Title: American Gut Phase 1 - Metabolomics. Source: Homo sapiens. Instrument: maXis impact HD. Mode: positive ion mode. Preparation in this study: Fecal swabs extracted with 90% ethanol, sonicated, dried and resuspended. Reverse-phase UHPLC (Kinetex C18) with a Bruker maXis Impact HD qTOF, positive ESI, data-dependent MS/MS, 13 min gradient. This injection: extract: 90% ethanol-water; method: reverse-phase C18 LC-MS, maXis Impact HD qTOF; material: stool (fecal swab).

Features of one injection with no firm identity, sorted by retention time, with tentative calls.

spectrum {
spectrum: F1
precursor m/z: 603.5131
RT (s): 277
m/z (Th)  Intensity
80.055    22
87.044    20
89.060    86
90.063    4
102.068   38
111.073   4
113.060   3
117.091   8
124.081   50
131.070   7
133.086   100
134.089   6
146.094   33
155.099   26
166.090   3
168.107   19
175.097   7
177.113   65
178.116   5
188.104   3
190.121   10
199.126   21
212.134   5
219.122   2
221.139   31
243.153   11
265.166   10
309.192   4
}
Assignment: Low-mass fragments fit 133.086 C6H13O3+, 131.070 C6H11O3+, 117.091 C6H13O2+, 89.060 C4H9O2+, 87.044 C4H7O2+.

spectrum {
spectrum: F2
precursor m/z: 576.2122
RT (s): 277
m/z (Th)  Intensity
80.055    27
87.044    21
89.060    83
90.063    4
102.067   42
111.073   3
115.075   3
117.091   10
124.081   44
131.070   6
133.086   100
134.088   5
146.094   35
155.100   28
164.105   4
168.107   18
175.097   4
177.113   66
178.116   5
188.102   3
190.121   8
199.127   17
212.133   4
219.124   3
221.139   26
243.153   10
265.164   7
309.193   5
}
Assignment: Low-mass fragments fit 133.086 C6H13O3+, 131.070 C6H11O3+, 117.091 C6H13O2+, 89.060 C4H9O2+, 87.044 C4H7O2+.

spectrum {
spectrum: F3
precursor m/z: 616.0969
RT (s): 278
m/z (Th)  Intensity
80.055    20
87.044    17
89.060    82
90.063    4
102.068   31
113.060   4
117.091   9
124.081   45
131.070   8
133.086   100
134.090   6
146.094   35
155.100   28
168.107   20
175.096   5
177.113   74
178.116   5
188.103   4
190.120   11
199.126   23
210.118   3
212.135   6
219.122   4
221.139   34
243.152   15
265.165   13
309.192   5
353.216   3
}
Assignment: Low-mass fragments fit 133.086 C6H13O3+, 131.070 C6H11O3+, 117.091 C6H13O2+, 89.060 C4H9O2+, 87.044 C4H7O2+.

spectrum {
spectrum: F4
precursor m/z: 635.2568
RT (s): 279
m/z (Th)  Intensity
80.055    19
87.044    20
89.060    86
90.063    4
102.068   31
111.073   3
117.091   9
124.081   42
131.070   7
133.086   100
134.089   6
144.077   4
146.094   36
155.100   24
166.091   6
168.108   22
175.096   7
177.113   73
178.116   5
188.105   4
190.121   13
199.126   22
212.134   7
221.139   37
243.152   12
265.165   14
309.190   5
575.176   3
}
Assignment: Low-mass fragments fit 133.086 C6H13O3+, 131.070 C6H11O3+, 117.091 C6H13O2+, 89.060 C4H9O2+, 87.044 C4H7O2+.

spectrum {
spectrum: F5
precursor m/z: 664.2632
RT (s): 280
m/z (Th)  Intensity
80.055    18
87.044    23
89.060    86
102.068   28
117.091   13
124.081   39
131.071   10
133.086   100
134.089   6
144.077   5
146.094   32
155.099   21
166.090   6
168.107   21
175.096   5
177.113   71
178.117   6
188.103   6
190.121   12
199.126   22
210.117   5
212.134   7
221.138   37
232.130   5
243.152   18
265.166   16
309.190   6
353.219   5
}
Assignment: Low-mass fragments fit 144.077 C5H10N3O2+, 133.086 C6H13O3+, 131.071 C6H11O3+, 117.091 C6H13O2+, 89.060 C4H9O2+, 87.044 C4H7O2+.

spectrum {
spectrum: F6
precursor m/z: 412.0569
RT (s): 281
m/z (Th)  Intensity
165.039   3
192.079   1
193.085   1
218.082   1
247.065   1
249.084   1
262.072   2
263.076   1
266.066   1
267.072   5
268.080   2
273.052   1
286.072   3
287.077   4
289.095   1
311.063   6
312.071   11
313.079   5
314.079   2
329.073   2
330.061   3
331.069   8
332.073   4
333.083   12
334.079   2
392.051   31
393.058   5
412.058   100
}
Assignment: Likely Carboxylic acid celecoxib, NS(=O)(=O)c1ccc(-n2nc(C(F)(F)F)cc2-c2ccc(C(=O)O)cc2)cc1 (C17H12F3N3O4S, [M+H]+). Confidence 0.80.
Ranked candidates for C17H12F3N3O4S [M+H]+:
- Carboxylic acid celecoxib, NS(=O)(=O)c1ccc(-n2nc(C(F)(F)F)cc2-c2ccc(C(=O)O)cc2)cc1 0.80
- none of these 0.20
Peak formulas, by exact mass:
- 193.085 C11H13O3+
- 267.072 C16H9F2N2+
- 329.073 C17H11F2N2O3+ (loss of H2FNOS)
- 331.069 C17H10F3N2O2+ (loss of H3NO2S)
- 332.073 C17H12F2NO4+ (loss of HFN2S)
- 334.079 C16H11F3N3O2+ (loss of CH2O2S)
- 392.051 C17H12F2N3O4S+ (loss of HF)
- 393.058 C17H13F2N3O4S+•
- 412.058 C17H13F3N3O4S+ (precursor)

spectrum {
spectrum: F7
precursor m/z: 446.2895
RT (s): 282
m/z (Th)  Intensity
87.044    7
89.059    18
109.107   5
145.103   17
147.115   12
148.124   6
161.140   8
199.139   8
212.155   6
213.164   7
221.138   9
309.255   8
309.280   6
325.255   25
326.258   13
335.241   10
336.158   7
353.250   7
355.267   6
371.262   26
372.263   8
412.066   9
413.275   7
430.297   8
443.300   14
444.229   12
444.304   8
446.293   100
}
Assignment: Low-mass fragments fit 161.140 C6H17N4O+, 87.044 C4H7O2+.

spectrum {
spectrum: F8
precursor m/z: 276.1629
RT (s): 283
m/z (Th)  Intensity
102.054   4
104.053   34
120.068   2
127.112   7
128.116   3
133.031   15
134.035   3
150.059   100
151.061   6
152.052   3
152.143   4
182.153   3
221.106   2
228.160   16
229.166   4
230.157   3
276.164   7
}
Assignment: Likely Met-C8:0, CCCCCCCC(=O)NC(CCSC)C(=O)O (C13H25NO3S, [M+H]+). Confidence 0.76.
Ranked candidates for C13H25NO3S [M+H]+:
- Met-C8:0, CCCCCCCC(=O)NC(CCSC)C(=O)O 0.76
- none of these 0.24
Peak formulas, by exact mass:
- 104.053 C4H10NS+
- 127.112 C8H15O+
- 133.031 C5H9O2S+
- 150.059 C5H12NO2S+
- 152.143 C10H18N+
- 228.160 C12H22NO3+ (loss of CH4S)
- 276.164 C13H26NO3S+ (precursor)

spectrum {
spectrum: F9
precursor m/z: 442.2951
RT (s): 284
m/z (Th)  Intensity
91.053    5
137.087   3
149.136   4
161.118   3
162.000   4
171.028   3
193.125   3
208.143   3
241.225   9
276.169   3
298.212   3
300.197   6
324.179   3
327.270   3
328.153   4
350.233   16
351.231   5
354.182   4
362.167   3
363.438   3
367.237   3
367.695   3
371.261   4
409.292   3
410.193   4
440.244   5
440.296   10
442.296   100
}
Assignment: Ion formula probably C27H40NO4+.

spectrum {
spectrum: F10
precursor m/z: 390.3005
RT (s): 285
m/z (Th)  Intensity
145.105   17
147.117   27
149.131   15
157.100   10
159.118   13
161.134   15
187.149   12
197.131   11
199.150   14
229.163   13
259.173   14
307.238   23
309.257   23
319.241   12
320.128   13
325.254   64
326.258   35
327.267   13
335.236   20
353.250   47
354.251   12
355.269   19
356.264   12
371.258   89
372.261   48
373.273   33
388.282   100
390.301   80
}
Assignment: Ion formula probably C24H40NO3+.

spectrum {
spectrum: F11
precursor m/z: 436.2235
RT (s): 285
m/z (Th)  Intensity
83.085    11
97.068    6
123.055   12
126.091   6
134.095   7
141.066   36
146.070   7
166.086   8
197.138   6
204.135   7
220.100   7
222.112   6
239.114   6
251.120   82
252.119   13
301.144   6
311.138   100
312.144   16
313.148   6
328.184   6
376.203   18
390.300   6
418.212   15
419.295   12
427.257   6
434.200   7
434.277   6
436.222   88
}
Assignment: Ion formula probably C25H30N3O4+.

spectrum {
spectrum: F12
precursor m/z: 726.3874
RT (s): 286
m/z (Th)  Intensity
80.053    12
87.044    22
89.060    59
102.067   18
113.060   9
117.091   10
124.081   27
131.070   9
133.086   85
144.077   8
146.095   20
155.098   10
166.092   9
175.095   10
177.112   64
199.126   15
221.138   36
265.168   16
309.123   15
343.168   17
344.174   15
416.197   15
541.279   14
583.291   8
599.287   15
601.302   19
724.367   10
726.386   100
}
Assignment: Low-mass fragments fit 144.077 C5H10N3O2+, 133.086 C6H13O3+, 131.070 C6H11O3+, 117.091 C6H13O2+, 113.060 C6H9O2+, 89.060 C4H9O2+, 87.044 C4H7O2+.

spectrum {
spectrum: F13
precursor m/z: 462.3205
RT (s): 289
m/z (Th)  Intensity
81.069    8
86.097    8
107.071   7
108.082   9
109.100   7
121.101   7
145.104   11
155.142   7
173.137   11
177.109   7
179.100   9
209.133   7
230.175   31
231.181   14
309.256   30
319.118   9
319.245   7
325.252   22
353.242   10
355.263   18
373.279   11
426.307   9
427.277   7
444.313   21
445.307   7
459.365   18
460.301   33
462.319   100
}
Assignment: Ion formula probably C27H44NO5+. This scan alone may not settle the call.

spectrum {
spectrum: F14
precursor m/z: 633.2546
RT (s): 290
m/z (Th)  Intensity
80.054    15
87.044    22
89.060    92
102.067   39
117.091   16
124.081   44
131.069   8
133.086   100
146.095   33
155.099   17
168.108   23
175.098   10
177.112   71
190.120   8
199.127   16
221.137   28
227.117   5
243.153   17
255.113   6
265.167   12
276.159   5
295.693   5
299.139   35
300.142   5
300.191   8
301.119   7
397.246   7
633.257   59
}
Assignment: Low-mass fragments fit 133.086 C6H13O3+, 117.091 C6H13O2+, 89.060 C4H9O2+, 87.044 C4H7O2+.

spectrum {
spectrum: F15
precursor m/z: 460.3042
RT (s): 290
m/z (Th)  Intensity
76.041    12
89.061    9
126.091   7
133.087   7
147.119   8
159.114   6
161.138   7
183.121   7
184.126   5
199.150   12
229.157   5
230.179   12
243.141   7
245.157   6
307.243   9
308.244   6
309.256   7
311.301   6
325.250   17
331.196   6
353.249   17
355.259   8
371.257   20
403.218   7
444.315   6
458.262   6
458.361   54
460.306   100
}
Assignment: Low-mass fragments fit 126.091 C7H12NO+.

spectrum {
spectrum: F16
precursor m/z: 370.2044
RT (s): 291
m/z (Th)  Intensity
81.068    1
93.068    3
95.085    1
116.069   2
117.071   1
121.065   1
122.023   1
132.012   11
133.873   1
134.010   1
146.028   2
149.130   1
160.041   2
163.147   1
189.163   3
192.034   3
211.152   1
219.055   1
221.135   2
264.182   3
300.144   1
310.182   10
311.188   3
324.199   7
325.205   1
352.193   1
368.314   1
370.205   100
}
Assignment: Ion formula probably C19H32NO4S+. This scan alone may not settle the call.

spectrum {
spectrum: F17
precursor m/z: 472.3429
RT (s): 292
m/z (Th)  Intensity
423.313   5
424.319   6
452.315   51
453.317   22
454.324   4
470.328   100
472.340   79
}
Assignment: Ion formula probably C29H46NO4+.

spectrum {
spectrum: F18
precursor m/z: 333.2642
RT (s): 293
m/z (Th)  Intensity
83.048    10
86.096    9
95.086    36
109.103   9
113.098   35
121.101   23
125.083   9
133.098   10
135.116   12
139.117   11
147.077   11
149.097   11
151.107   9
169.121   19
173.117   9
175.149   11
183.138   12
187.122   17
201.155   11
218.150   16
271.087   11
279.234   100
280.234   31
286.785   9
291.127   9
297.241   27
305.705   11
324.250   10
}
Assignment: Ion formula probably C18H37O5+.

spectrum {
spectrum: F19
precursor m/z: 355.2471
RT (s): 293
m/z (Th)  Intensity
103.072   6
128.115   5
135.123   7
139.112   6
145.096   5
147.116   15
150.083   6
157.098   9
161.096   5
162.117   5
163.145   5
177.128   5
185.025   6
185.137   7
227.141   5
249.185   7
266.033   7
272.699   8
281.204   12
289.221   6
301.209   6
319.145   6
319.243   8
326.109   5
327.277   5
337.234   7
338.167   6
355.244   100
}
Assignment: Ion formula probably C18H36NaO5+. This ion alone may not settle the call.
